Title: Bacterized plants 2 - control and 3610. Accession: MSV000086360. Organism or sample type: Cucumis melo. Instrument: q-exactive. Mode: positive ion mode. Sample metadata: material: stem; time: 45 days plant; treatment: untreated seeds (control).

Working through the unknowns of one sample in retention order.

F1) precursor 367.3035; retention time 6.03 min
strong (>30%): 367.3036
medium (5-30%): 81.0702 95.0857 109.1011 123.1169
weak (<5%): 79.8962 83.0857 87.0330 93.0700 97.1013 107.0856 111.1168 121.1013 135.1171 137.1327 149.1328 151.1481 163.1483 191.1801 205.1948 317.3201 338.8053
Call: By mass alone: 149.1328 C11H17+, 137.1327 C10H17+, 123.1169 C9H15+, 121.1013 C9H13+, 109.1011 C8H13+, 97.1013 C7H13+, 95.0857 C7H11+, 81.0702 C6H9+. Formula candidates: C23H43OS+, score 0.45. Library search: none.

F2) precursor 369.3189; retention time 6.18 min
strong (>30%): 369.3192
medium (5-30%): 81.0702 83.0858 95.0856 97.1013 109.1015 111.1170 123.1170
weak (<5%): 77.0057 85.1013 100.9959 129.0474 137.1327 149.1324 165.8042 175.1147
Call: Formula candidates: C23H45OS+, score 0.81. If C23H45OS+: main product ions: 109.1015 C8H13+, 97.1013 C7H13+, 95.0856 C7H11+, 81.0702 C6H9+. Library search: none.

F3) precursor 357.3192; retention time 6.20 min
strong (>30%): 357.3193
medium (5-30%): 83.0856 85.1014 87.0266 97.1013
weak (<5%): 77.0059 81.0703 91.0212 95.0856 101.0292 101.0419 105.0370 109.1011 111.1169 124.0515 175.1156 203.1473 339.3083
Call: Neutral losses: H2O to 339.3083. Main product ions: 97.1013 C7H13+, 83.0856 C6H11+. Best ion formula, uncertain: C22H45OS+.

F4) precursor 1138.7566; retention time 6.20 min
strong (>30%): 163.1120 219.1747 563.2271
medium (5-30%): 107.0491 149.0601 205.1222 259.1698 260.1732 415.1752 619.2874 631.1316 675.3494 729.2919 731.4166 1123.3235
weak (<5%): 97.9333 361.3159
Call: By mass alone: 163.1120 C11H15O+, 107.0491 C7H7O+. No confident formula. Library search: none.

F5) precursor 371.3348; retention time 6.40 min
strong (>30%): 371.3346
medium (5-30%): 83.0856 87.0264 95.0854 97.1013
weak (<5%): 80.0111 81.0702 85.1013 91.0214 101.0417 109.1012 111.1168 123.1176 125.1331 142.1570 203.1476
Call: Assigned ions: 97.1013 C7H13+, 95.0854 C7H11+, 87.0264 C4H7S+, 85.1013 C6H13+, 83.0856 C6H11+, 81.0702 C6H9+. Best ion formula, uncertain: C23H47OS+.

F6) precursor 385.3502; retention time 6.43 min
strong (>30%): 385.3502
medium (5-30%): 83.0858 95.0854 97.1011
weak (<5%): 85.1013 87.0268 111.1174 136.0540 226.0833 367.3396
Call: Neutral losses: H2O to 367.3396. Assigned ions: 367.3396 C24H47S+, 111.1174 C8H15+, 97.1011 C7H13+, 95.0854 C7H11+, 85.1013 C6H13+, 83.0858 C6H11+. Best ion formula, uncertain: C24H49OS+.

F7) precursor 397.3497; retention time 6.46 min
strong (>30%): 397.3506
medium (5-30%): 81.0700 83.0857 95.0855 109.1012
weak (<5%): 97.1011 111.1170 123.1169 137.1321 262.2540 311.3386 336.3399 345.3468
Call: By mass alone: 137.1321 C10H17+, 123.1169 C9H15+, 111.1170 C8H15+, 109.1012 C8H13+, 97.1011 C7H13+, 95.0855 C7H11+, 83.0857 C6H11+, 81.0700 C6H9+. Formula candidates: C25H49OS+, score 0.12. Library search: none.

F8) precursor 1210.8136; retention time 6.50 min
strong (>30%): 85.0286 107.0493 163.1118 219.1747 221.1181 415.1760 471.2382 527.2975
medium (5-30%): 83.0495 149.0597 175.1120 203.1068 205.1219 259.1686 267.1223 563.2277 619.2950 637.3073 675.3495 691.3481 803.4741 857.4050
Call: By mass alone: 163.1118 C11H15O+, 107.0493 C7H7O+, 85.0286 C4H5O2+, 83.0495 C5H7O+. No confident formula. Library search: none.

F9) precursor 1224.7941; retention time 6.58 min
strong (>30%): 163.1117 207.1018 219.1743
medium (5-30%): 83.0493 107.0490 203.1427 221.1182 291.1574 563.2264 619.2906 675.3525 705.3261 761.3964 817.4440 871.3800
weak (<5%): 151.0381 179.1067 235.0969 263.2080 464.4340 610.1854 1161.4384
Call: By mass alone: 163.1117 C11H15O+, 107.0490 C7H7O+, 83.0493 C5H7O+. No confident formula. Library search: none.

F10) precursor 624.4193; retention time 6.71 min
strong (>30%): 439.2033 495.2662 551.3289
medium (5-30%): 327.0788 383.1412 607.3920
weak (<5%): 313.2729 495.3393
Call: Neutral losses: NH3 to 607.3920. Assigned ions: 551.3289 C34H48O4P+, 495.2662 C30H40O4P+, 439.2033 C26H32O4P+. Best ion formula, uncertain: C38H59NO4P+.
Structure candidates for C38H55O4P [M+NH4]+, most likely first: 0.17 CC(C)(C)c1ccc(OP(=O)(Oc2ccc(C(C)(C)C)cc2C(C)(C)C)Oc2ccc(C(C)(C)C)cc2C(C)(C)C)cc1 (in silico) | 0.83 other

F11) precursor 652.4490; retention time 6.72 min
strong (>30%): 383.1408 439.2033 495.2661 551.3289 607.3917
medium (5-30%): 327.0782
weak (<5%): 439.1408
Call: Neutral losses: C2H7N to 607.3917. Formula candidates: C40H63NO4P+, score 0.26. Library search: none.

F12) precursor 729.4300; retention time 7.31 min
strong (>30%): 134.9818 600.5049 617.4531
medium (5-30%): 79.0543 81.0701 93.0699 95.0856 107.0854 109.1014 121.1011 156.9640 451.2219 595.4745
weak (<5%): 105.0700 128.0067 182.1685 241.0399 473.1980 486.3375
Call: By mass alone: 121.1011 C9H13+, 109.1014 C8H13+, 107.0854 C8H11+, 95.0856 C7H11+, 93.0699 C7H9+, 81.0701 C6H9+, 79.0543 C6H7+. No confident formula. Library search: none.

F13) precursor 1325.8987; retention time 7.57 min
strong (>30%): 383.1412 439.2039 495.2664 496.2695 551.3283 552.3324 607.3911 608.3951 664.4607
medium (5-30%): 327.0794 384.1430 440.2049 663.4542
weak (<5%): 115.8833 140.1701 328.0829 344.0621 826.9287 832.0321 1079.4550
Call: Best ion formula, uncertain: C84H127O8P2+. This ion alone may not settle the call.

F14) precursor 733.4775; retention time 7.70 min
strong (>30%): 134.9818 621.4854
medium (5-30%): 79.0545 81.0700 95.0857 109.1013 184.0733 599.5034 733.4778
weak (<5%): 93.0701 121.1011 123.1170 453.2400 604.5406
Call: Peaks explained: 134.9818 CH5NaO4P+, 81.0700 C6H9+. [M+Na]+ of C40H71O8P; a weak lead is CCCCCC=CCC=CCCCCCCCC(=O)OCC(COP(=O)(O)OC)OC(=O)CCCCCCCC=CCC=CCCCCC or something close to it.
Structure candidates for C40H71O8P [M+Na]+, most likely first: 0.62 CCCCCC=CCC=CCCCCCCCC(=O)OCC(COP(=O)(O)OC)OC(=O)CCCCCCCC=CCC=CCCCCC | 0.04 CCC=CCC=CCC=CCCCCCCCCCC(=O)OC(COC(=O)CCCCCCCC=CCCCCCC)COP(=O)(O)OC | 0.34 other
